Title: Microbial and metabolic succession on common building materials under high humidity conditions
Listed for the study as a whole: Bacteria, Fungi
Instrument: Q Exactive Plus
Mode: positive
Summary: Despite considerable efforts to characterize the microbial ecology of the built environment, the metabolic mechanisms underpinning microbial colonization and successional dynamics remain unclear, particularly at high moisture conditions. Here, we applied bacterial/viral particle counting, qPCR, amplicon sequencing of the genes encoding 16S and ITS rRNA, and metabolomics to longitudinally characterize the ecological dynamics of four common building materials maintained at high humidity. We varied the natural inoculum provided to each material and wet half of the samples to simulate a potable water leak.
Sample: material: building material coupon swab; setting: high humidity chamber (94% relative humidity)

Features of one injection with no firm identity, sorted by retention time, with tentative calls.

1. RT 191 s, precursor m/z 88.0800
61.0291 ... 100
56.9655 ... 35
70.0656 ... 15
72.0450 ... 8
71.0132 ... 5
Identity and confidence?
Unassigned.

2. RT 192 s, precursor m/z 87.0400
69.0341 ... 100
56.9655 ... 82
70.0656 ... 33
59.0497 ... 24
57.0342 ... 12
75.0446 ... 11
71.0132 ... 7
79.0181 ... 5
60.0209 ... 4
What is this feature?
Not annotated.

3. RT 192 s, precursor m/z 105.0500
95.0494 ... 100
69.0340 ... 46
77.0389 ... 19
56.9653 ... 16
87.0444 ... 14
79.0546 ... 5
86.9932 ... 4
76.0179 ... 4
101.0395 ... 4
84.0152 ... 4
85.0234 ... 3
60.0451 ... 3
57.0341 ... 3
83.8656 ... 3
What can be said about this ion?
No annotation.
